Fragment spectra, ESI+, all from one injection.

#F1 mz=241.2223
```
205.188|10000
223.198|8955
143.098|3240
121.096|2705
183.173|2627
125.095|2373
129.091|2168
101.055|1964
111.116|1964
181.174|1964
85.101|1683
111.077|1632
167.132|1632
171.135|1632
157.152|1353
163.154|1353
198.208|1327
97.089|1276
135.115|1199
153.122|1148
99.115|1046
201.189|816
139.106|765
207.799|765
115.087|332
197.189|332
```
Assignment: No formula scored well. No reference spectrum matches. Eluted at 5.6 min.

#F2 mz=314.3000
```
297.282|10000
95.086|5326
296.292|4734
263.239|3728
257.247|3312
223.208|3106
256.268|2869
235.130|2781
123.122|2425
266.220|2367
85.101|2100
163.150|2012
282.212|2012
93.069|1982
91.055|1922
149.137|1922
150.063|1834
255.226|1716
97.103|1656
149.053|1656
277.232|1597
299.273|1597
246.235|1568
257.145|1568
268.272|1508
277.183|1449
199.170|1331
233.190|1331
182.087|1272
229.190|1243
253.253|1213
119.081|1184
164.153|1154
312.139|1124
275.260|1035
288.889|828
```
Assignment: Precursor loses C3H9N to 255.226. Low-mass fragments fit 95.086 C7H11+, 93.069 C7H9+, 85.101 C6H13+. No formula scored well. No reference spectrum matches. Eluted at 7.1 min.

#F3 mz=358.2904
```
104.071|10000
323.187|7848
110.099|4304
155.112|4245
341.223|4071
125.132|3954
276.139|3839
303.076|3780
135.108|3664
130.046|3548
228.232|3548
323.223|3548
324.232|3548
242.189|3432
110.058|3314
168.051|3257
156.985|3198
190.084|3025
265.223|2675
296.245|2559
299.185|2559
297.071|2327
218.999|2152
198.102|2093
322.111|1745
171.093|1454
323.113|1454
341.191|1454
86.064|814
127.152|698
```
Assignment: Low-mass fragments fit 125.132 C9H17+, 104.071 C4H10NO2+. No formula scored well. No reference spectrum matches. Eluted at 5.6 min.

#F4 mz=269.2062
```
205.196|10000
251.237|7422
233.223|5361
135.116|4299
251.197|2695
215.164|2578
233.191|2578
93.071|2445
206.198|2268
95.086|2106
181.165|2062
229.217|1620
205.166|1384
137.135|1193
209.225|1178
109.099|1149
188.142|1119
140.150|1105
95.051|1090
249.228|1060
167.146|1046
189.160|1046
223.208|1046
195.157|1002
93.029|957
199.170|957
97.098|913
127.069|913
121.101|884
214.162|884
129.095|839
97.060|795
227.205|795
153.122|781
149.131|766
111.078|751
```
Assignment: Low-mass fragments fit 135.116 C10H15+, 121.101 C9H13+, 95.086 C7H11+. No formula scored well. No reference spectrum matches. Eluted at 6.0 min.

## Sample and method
Organism or sample type: Homo sapiens
Mass spectrometer: maXis
Preparation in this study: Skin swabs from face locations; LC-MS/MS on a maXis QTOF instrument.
Material: facial skin swab
Treatment: Colgate facial cleanser
Time: day 14, 88 hours after use
Title: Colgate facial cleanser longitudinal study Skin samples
